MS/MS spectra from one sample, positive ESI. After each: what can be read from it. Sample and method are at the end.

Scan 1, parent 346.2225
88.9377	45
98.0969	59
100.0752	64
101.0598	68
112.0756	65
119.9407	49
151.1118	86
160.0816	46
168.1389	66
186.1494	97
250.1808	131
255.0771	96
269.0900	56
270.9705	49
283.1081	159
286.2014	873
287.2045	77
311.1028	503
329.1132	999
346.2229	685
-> Tentative composition C17H32NO6+. A better scan would help confirm this. RT 183 s.

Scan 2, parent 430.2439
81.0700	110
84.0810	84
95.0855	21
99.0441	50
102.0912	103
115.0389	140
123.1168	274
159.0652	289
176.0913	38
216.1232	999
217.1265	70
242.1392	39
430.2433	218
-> [M+H]+ of C21H35NO8, probably COC(=O)CCC(=O)OCCN1C(C)(C)CC(OC(=O)CCC(=O)OC)CC1(C)C. Likely class: Carboxylic acids and derivatives. RT 185 s.
Possible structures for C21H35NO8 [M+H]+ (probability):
COC(=O)CCC(=O)OCCN1C(C)(C)CC(OC(=O)CCC(=O)OC)CC1(C)C (0.78)
something else (0.22)

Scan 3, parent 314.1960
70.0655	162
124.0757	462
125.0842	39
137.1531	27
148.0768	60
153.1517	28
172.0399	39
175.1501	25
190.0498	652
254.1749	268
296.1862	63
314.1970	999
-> Tentative composition C16H28NO5+. A better scan would help confirm this. RT 186 s.

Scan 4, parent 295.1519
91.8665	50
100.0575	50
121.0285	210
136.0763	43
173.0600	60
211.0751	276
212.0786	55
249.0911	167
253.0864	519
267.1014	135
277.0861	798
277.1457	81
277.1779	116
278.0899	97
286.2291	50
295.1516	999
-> Tentative composition C14H24NaO5+. Another ion of the same compound would help confirm this. RT 188 s.

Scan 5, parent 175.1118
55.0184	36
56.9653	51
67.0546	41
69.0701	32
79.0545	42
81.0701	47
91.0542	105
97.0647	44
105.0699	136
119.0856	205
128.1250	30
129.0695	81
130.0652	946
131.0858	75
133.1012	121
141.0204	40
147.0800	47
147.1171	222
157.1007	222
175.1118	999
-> Ion formula C12H15O+; adduct and structure open. Possibly formed in the source. RT 189 s.

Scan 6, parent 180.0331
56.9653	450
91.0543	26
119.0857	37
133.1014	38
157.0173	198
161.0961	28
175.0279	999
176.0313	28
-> Probably not a sample metabolite as such: calcium adduct ion, CaC7H10NO2+. RT 192 s.

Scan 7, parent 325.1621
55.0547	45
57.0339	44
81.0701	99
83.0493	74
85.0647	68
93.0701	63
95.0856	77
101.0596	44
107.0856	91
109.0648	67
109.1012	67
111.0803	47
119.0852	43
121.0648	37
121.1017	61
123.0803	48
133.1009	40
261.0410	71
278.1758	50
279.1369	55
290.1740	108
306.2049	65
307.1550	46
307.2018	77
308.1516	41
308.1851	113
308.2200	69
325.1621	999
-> Tentative composition C15H26NaO6+. A better scan would help confirm this. RT 192 s.

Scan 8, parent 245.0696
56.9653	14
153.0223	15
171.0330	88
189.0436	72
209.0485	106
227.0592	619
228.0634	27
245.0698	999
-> Reads as metal adduct ion. RT 193 s.

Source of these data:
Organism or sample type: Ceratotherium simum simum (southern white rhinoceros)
Mass spectrometer: Q Exactive
Preparation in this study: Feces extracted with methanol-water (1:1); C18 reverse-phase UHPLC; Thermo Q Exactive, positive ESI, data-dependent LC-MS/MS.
Run details: extract: methanol-water (1:1); sex: female; setting: zoo; material: feces; latitude and longitude as deposited: 32.88 N, 117.23 W; health: healthy; method: C18 reverse phase, positive ESI, Q Exactive
Dataset: SD Zoo - Rhino fecal samples 2019
Keywords: Rhino, fecal
Accession: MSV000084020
